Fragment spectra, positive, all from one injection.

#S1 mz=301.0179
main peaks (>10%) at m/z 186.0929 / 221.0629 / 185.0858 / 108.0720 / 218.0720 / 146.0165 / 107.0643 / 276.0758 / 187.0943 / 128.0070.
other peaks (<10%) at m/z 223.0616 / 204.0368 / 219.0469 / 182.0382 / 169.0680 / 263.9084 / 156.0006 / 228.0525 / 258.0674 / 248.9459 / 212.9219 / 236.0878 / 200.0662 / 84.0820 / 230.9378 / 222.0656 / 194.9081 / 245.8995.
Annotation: Losses from the precursor: SO3 to 221.0629. No confident formula. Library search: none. RT = 1.6 min

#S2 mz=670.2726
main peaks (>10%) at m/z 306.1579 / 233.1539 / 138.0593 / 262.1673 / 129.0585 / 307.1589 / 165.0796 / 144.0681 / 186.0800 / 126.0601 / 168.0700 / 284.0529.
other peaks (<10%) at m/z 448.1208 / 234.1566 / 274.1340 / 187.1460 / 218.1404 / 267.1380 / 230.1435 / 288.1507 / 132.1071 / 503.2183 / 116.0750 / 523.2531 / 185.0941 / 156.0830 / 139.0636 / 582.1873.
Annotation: No confident formula. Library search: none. RT = 2.7 min

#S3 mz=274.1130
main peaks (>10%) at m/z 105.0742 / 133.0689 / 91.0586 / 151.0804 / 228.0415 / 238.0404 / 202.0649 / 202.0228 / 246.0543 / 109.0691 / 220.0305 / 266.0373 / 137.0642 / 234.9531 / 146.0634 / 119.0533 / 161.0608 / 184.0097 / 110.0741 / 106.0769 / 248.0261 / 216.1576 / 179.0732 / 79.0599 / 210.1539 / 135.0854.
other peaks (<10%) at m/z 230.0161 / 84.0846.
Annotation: Candidate ion formulas, none certain: C12H20NO4S+ (45% of fragment height). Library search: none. RT = 3.1 min

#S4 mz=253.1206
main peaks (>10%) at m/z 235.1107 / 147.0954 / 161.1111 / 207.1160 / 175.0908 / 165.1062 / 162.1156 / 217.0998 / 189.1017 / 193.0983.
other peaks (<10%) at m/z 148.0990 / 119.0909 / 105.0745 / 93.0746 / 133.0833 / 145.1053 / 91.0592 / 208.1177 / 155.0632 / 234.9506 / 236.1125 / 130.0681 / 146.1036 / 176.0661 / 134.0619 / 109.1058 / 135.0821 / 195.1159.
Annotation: Ion formula probably C12H17N2O4+. This ion alone may not settle the call. RT = 3.5 min

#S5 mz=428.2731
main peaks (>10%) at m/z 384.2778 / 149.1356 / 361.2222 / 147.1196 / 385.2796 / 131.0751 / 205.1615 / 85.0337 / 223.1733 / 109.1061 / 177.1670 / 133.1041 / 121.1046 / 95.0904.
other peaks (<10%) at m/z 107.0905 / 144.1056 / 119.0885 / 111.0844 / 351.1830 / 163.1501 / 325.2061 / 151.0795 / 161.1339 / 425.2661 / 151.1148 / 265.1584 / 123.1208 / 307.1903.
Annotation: No confident formula. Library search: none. RT = 4.3 min

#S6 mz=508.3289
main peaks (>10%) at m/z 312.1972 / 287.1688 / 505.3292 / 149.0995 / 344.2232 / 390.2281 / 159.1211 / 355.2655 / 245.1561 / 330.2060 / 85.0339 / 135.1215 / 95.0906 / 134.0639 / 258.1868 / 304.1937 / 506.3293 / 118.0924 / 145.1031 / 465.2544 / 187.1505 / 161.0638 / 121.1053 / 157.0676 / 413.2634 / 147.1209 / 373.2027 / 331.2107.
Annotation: Ion formula probably C28H46NO7+. RT = 5.3 min

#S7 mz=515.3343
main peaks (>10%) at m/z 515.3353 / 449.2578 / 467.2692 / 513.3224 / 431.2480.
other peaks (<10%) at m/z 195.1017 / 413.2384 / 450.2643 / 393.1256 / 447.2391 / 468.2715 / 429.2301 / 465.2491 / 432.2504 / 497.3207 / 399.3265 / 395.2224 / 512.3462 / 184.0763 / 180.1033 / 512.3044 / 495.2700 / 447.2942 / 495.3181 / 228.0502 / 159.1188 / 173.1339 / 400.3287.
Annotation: No confident formula. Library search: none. RT = 5.6 min

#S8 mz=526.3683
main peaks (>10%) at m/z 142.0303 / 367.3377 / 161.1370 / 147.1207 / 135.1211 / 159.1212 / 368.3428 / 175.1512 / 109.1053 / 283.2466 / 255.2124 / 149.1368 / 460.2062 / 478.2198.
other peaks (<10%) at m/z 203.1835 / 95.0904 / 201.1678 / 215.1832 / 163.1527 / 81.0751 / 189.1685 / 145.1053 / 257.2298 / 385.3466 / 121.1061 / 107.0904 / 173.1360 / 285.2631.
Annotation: Ion formula probably C29H53NO5P+. A better scan would help confirm this. Estimated probability 0.77. RT = 6.0 min.
Peak assignments: 215.1832 = C16H23+ | 255.2124 = C19H27+ | 257.2298 = C19H29+ | 283.2466 = C21H31+ | 367.3377 = C27H43+

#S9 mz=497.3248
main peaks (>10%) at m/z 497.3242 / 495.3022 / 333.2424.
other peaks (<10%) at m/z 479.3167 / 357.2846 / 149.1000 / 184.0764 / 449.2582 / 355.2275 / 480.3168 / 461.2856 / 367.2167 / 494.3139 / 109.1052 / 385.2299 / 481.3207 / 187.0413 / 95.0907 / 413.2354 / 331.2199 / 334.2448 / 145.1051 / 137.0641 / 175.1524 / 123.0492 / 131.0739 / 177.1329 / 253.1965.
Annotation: Losses from the precursor: H2O to 479.3167. No confident formula. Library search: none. RT = 6.3 min

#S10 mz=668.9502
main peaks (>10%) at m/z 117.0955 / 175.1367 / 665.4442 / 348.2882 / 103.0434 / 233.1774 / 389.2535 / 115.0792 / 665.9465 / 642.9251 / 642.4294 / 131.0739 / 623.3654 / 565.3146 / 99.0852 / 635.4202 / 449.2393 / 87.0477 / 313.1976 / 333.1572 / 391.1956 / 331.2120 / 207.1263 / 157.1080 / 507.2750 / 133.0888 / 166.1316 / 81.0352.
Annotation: No confident formula. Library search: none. RT = 7.7 min

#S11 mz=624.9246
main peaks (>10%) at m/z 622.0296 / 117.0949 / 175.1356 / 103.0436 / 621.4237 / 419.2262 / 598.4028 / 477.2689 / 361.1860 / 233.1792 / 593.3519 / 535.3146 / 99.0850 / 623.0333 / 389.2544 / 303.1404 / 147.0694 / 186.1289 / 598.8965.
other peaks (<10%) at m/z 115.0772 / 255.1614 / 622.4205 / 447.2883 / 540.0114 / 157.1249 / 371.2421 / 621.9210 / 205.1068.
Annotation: No confident formula. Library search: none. RT = 7.8 min

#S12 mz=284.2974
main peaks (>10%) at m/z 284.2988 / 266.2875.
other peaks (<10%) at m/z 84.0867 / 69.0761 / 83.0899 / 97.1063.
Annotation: C18H38NO+; most likely C18H37NO as [M+H]+. No structure assigned. RT = 9.3 min

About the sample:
Organism or sample type: Mus musculus
Instrument: impact
Sample metadata: method: LC-MS C18 positive ESI, maXis Impact; infection phase: post; latitude and longitude as deposited: 32.84 N, 117.26 W; treatment: Trypanosoma cruzi infection (CL+Luc); health: Chagas disease (infected); material: feces; time: day 14 post-infection; extract: 50% methanol
